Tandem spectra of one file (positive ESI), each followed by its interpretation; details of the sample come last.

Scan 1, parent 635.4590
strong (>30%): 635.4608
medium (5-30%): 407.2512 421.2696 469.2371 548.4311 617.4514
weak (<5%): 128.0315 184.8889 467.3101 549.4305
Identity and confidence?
Likely formula C34H64N2O7 ([M+Na]+, ion C34H64N2NaO7+). Class: Carboxylic acids and derivatives. tR 9.6 min.
Structure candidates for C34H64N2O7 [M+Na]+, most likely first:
  CC(C)CCCCCCCCCCC(CC(=O)NCC(=O)NC(CO)C(=O)O)OC(=O)CCCCCCCCCC(C)C (in silico) 0.07
  CCCCCCCCCCCCC(=O)OC(CCCCCCCC)CCCCCCC(=O)NCC(=O)NC(CO)C(=O)O 0.06
  CC(C)CCCCCCCCCCC(=O)OC(CCCCCCCCCC(C)C)CC(=O)NCC(=O)NC(CO)C(=O)O (in silico) 0.04
  CCCCCCCCCCCCCC(=O)OC(CCCCCCC)CCCCCCC(=O)NCC(=O)NC(CO)C(=O)O 0.04
  other 0.79
Peak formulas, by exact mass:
  128.0315 = C3H7NNaO3+
  407.2512 = C20H36N2NaO5+
  548.4311 = C33H58NO5+ loss of CH6NNaO2
  617.4514 = C34H62N2NaO6+ loss of H2O
  635.4608 = C34H64N2NaO7+ precursor

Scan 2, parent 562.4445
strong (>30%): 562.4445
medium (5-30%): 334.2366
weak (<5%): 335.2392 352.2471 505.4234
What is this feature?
Likely formula C32H61NO5 ([M+Na]+, ion C32H61NNaO5+). Class: Carboxylic acids and derivatives. A better scan would help confirm this. tR 10.4 min.
Structure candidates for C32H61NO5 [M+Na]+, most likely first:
  2-(8-tetradecanoyloxyhexadecanoylamino)acetic acid, CCCCCCCCCCCCCC(=O)OC(CCCCCCCC)CCCCCCC(=O)NCC(=O)O 0.12
  CC(C)CCCCCCCCCCC(=O)OC(CCCCCCCCCCC(C)C)CC(=O)NCC(=O)O 0.05
  CCCCCCCCCCCCCC(=O)OC(CCCCCCCCCCCCC)CC(=O)NCC(=O)O (in silico) 0.04
  other 0.79
Peak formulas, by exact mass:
  334.2366 = C18H33NNaO3+
  562.4445 = C32H61NNaO5+ precursor

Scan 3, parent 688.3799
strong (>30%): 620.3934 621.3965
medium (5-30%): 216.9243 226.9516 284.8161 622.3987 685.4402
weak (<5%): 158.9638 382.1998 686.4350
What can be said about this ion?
Candidate ion formulas, none certain: C32H60NNaO11P+ (score 0.13, explains 64%). tR 10.7 min.

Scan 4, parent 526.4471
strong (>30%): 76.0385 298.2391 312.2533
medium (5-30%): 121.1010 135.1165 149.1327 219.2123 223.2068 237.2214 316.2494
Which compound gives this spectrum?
Likely formula C31H59NO5 ([M+H]+, ion C31H60NO5+). Class: Carboxylic acids and derivatives. tR 10.0 min.
Structure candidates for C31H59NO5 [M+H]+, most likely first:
  2-(8-tetradecanoyloxypentadecanoylamino)acetic acid, CCCCCCCCCCCCCC(=O)OC(CCCCCCC)CCCCCCC(=O)NCC(=O)O 0.11
  CC(C)CCCCCCCCCCC(CC(=O)NCC(=O)O)OC(=O)CCCCCCCCCC(C)C (in silico) 0.04
  2-(8-tridecanoyloxyhexadecanoylamino)acetic acid, CCCCCCCCCCCCC(=O)OC(CCCCCCCC)CCCCCCC(=O)NCC(=O)O 0.04
  CCCCCCCCCCCCCC(CC(=O)NCC(=O)O)OC(=O)CCCCCCCCCCCC (in silico) 0.03
  CC(C)CCCCCCCCCCC(=O)OC(CCCCCCCCCC(C)C)CC(=O)NCC(=O)O (in silico) 0.03
  other 0.75
Peak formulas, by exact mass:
  76.0385 = C2H6NO2+
  121.1010 = C9H13+
  135.1165 = C10H15+
  149.1327 = C11H17+
  237.2214 = C16H29O+
  312.2533 = C18H34NO3+
  316.2494 = C17H34NO4+

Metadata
Organism: Kyphosus vaigiensis
Instrument: maXis
Preparation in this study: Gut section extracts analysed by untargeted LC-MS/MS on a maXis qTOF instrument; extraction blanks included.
Sample: treatment: Sargassum diet; material: hindgut; setting: farmed
Study: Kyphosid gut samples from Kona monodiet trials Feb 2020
Keywords: fish, seaweed, digestion, metabolomics
